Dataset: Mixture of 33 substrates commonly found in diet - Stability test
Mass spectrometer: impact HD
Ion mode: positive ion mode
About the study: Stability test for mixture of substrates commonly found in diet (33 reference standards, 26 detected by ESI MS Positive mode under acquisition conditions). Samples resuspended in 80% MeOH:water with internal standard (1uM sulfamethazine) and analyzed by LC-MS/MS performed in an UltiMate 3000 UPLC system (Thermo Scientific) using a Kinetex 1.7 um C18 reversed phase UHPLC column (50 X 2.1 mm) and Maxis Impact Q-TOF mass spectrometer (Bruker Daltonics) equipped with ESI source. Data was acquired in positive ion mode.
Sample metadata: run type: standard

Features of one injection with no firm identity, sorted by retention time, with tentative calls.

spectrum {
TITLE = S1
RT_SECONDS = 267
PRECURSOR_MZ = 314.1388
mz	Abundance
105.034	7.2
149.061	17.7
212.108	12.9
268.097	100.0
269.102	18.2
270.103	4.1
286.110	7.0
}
[M+H]+ of C18H19NO4; best candidate, uncertain: Coumarin 314, CCOC(=O)c1cc2cc3c4c(c2oc1=O)CCCN4CCC3. Class: Coumarins and derivatives.
Assigned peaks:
286.110 C16H16NO4+ (loss of C2H4)
268.097 C16H14NO3+ (loss of C2H6O)
212.108 C14H14NO+ (loss of C4H6O3)
149.061 C9H9O2+ (loss of C9H11NO2)
105.034 C7H5O+
Ranked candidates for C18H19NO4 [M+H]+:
Coumarin 314, CCOC(=O)c1cc2cc3c4c(c2oc1=O)CCCN4CCC3 (0.55)
none of these (0.45)

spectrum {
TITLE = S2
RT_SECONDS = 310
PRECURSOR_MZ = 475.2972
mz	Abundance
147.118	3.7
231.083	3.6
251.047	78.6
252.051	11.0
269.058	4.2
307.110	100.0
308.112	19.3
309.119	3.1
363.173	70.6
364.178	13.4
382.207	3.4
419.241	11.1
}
Ion C28H44O4P+, likely [M+H]+ of C28H43O4P; structure open. Class: Organic phosphoric acids and derivatives.
Assigned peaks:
419.241 C24H36O4P+ (loss of C4H8)
363.173 C20H28O4P+ (loss of C8H16)
307.110 C16H20O4P+ (loss of C12H24)
251.047 C12H12O4P+
Ranked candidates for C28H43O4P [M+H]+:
bis(2,4-ditert-butylphenyl) hydrogen phosphate, CC(C)(C)c1ccc(OP(=O)(O)Oc2ccc(C(C)(C)C)cc2C(C)(C)C)c(C(C)(C)C)c1 (0.30)
bis(2,6-ditert-butylphenyl) hydrogen phosphate, CC(C)(C)c1cccc(C(C)(C)C)c1OP(=O)(O)Oc1c(C(C)(C)C)cccc1C(C)(C)C (0.07)
CC(C)(C)CC(C)(C)c1ccc(OP(=O)(O)Oc2ccc(C(C)(C)CC(C)(C)C)cc2)cc1 (0.04)
bis(3,5-ditert-butylphenyl) hydrogen phosphate, CC(C)(C)c1cc(OP(=O)(O)Oc2cc(C(C)(C)C)cc(C(C)(C)C)c2)cc(C(C)(C)C)c1 (0.03)
none of these (0.56)

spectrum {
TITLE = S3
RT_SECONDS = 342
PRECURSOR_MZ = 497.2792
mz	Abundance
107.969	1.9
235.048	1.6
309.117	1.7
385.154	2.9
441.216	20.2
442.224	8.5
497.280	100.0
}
The ion is C28H43NaO4P+. Another ion of the same compound would help confirm this.

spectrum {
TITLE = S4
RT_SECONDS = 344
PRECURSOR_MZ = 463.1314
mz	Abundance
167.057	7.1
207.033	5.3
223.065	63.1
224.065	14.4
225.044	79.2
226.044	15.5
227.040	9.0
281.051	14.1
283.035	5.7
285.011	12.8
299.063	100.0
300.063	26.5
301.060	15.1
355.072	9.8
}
Not annotated.

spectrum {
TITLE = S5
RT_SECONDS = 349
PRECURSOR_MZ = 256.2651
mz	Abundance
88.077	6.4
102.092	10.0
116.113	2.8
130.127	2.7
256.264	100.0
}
Likely Palmitamide, CCCCCCCCCCCCCCCC(N)=O or a close isomer (C16H33NO, [M+H]+).
Assigned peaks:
256.264 C16H34NO+ precursor
102.092 C5H12NO+ (loss of C11H22)
88.077 C4H10NO+ (loss of C12H24)
Ranked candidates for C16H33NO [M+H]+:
Palmitamide, CCCCCCCCCCCCCCCC(N)=O (0.77)
none of these (0.23)

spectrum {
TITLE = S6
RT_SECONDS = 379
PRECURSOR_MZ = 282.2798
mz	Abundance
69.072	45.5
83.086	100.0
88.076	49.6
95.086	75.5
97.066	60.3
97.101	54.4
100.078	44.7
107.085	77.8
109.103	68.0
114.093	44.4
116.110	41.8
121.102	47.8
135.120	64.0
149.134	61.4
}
Ion C18H36NO+, likely [M+H]+ of C18H35NO; structure open.
Assigned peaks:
149.134 C11H17+ (loss of C7H19NO)
121.102 C9H13+ (loss of C9H23NO)
114.093 C6H12NO+ (loss of C12H24)
109.103 C8H13+ (loss of C10H23NO)
107.085 C8H11+ (loss of C10H25NO)
100.078 C5H10NO+ (loss of C13H26)
97.101 C7H13+ (loss of C11H23NO)
97.066 C6H9O+ (loss of C12H27N)
95.086 C7H11+ (loss of C11H25NO)
88.076 C4H10NO+ (loss of C14H26)
83.086 C6H11+ (loss of C12H25NO)

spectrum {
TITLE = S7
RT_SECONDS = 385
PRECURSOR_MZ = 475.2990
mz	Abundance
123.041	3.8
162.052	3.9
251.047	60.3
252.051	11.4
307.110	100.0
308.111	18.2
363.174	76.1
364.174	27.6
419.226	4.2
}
Ion C28H44O4P+, likely [M+H]+ of C28H43O4P; structure open.
Assigned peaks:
363.174 C20H28O4P+ (loss of C8H16)
307.110 C16H20O4P+ (loss of C12H24)
251.047 C12H12O4P+
Ranked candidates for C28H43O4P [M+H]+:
bis(2,4-ditert-butylphenyl) hydrogen phosphate, CC(C)(C)c1ccc(OP(=O)(O)Oc2ccc(C(C)(C)C)cc2C(C)(C)C)c(C(C)(C)C)c1 (0.30)
bis(2,6-ditert-butylphenyl) hydrogen phosphate, CC(C)(C)c1cccc(C(C)(C)C)c1OP(=O)(O)Oc1c(C(C)(C)C)cccc1C(C)(C)C (0.07)
CC(C)(C)CC(C)(C)c1ccc(OP(=O)(O)Oc2ccc(C(C)(C)CC(C)(C)C)cc2)cc1 (0.04)
bis(3,5-ditert-butylphenyl) hydrogen phosphate, CC(C)(C)c1cc(OP(=O)(O)Oc2cc(C(C)(C)C)cc(C(C)(C)C)c2)cc(C(C)(C)C)c1 (0.03)
none of these (0.56)

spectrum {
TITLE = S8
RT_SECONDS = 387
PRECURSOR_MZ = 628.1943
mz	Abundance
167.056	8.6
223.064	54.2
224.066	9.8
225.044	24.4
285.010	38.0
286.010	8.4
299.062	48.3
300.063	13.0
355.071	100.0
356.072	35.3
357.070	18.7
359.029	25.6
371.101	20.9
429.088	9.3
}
Likely siloxane background ion.

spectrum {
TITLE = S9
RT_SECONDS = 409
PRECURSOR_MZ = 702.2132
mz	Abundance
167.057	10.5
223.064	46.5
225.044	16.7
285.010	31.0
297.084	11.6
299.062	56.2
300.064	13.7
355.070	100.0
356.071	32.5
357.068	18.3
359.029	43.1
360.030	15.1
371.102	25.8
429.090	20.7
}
Likely siloxane background ion.

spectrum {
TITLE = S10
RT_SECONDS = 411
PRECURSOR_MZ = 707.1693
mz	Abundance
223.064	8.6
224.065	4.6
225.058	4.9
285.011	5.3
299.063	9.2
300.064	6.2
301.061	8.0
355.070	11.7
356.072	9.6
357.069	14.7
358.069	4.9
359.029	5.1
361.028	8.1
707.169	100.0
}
Likely siloxane background ion. A better scan would help confirm this.

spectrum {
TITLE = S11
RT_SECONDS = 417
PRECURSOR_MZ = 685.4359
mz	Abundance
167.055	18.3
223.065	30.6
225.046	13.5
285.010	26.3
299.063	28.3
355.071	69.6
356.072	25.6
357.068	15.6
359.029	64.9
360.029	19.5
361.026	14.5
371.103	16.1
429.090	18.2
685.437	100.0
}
Likely siloxane background ion.

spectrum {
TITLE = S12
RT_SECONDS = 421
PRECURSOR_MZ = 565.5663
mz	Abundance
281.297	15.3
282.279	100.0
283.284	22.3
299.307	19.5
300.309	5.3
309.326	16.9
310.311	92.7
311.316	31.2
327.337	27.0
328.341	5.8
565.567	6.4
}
Likely N-[2-(hexadecanoylamino)ethyl]octadecanamide, CCCCCCCCCCCCCCCCCC(=O)NCCNC(=O)CCCCCCCCCCCCCCC or a close isomer (C36H72N2O2, [M+H]+). Class: Fatty Acyls.
Assigned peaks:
565.567 C36H73N2O2+ precursor
310.311 C20H40NO+
299.307 C18H39N2O+
282.279 C18H36NO+
281.297 C18H37N2+
Ranked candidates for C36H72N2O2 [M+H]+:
N-[2-(hexadecanoylamino)ethyl]octadecanamide, CCCCCCCCCCCCCCCCCC(=O)NCCNC(=O)CCCCCCCCCCCCCCC (0.73)
none of these (0.27)

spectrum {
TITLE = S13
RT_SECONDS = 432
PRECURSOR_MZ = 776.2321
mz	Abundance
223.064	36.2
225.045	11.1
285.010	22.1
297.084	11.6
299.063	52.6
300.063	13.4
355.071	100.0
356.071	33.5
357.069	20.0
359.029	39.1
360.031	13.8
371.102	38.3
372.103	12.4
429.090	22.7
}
Likely siloxane background ion.

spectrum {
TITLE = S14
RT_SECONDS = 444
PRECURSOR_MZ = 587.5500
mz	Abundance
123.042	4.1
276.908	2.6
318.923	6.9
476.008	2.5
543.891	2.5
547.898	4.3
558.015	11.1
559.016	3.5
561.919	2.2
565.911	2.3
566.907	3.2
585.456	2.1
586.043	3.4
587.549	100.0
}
The ion is C36H72N2NaO2+. Another ion of the same compound would help confirm this.

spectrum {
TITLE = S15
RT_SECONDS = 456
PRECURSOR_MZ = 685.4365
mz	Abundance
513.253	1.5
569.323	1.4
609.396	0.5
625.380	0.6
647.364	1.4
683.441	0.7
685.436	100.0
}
Likely Tris(2,4-di-tert-butylphenyl)phosphate, CC(C)(C)c1ccc(OP(=O)(Oc2ccc(C(C)(C)C)cc2C(C)(C)C)Oc2ccc(C(C)(C)C)cc2C(C)(C)C)c(C(C)(C)C)c1 (C42H63O4P, [M+Na]+). Another ion of the same compound would help confirm this.
Assigned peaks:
685.436 C42H63NaO4P+ precursor
625.380 C39H55NaO3P+ (loss of C3H8O)
569.323 C35H47NaO3P+ (loss of C7H16O)
513.253 C31H39NaO3P+ (loss of C11H24O)

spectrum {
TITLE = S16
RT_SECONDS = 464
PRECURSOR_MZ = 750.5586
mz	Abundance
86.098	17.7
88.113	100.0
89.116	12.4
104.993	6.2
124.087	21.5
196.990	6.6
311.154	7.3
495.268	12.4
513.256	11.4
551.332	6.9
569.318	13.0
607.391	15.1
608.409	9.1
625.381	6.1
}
Fragments with one fitting formula: 88.113 C5H14N+, 86.098 C5H12N+. Commonly read as 86.098 (leucine or isoleucine immonium), though other structures fit.

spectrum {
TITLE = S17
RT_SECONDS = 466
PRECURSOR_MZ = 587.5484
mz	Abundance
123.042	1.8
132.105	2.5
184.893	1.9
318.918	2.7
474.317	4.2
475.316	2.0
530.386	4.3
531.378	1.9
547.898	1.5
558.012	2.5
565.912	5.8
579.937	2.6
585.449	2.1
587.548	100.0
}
Ion formula probably C36H72N2NaO2+. Another ion of the same compound would help confirm this.

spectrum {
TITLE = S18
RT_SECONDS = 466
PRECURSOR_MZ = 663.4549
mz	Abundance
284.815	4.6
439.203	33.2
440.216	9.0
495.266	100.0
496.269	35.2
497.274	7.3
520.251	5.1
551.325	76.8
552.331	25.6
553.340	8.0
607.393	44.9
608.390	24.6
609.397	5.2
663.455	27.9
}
Ion formula probably C42H64O4P+. This spectrum alone may not be enough to confirm it.

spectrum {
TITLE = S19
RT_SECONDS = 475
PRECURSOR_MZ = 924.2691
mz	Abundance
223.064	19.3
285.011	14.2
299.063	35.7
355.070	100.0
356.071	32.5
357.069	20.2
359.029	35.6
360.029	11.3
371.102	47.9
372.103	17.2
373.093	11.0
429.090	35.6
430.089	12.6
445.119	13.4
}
Likely siloxane background ion.

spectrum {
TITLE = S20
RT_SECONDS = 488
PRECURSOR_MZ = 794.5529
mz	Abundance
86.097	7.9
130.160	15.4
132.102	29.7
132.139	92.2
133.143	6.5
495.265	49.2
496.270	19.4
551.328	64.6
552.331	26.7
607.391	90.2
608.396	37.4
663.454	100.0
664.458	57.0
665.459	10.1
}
Fragments with one fitting formula: 132.139 C7H18NO+, 130.160 C8H20N+, 86.097 C5H12N+.

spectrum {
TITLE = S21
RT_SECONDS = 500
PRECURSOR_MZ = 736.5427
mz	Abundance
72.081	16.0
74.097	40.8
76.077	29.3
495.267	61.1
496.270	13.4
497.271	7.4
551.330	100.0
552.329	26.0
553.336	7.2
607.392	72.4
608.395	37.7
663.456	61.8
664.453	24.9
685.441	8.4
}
Fragments with one fitting formula: 76.077 C3H10NO+, 74.097 C4H12N+, 72.081 C4H10N+.

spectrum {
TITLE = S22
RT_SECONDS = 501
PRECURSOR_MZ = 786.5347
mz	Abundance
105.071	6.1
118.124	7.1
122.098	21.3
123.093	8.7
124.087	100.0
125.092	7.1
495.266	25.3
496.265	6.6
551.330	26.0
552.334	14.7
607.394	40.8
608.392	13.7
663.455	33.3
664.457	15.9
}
Fragments with one fitting formula: 124.087 C6H10N3+, 123.093 C7H11N2+, 122.098 C8H12N+, 118.124 C6H16NO+, 105.071 C8H9+.

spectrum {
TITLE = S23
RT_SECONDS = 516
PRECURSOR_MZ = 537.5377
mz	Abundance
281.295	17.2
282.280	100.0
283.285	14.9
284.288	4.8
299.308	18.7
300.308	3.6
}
Tentatively N-[2-(hexadecanoylamino)ethyl]hexadecanamide, CCCCCCCCCCCCCCCC(=O)NCCNC(=O)CCCCCCCCCCCCCCC or a related isomer (C34H68N2O2, [M+H]+). A better scan would help confirm this.
Assigned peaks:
299.308 C18H39N2O+
282.280 C18H36NO+
Ranked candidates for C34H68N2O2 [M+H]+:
N-[2-(hexadecanoylamino)ethyl]hexadecanamide, CCCCCCCCCCCCCCCC(=O)NCCNC(=O)CCCCCCCCCCCCCCC (0.61)
none of these (0.39)

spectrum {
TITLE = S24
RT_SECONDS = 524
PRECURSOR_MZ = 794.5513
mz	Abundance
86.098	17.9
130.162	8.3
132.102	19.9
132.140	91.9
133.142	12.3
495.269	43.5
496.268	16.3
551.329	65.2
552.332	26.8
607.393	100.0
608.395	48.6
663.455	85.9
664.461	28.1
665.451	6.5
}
Fragments with one fitting formula: 132.140 C7H18NO+, 86.098 C5H12N+. Commonly read as 86.098 (leucine or isoleucine immonium), though other structures fit.

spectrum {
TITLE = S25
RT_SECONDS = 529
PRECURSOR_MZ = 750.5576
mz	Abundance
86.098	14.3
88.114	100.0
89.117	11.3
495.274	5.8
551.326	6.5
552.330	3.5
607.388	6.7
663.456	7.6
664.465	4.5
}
Fragments with one fitting formula: 88.114 C5H14N+, 86.098 C5H12N+.

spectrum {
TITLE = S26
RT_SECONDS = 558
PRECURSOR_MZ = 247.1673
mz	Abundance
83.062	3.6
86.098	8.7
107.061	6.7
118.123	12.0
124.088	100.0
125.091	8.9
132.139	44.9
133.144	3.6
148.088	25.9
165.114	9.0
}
Ion formula probably C12H19N6+.
Assigned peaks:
165.114 C8H13N4+ (loss of C4H6N2)
148.088 C8H10N3+ (loss of C4H9N3)
124.088 C6H10N3+ (loss of C6H9N3)
107.061 C6H7N2+ (loss of C6H12N4)
86.098 C5H12N+ (loss of C7H7N5)

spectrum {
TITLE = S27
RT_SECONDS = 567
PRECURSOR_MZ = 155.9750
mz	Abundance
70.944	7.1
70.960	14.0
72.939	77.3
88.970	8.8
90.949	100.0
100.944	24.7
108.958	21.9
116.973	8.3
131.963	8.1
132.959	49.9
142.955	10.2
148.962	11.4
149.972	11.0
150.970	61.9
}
Likely inorganic or metal-containing ion.

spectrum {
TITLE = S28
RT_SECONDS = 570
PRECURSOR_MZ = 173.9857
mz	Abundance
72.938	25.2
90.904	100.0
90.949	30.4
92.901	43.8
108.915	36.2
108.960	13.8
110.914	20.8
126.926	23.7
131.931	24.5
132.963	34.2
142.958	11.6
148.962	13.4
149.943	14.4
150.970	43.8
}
Likely inorganic or metal-containing ion.
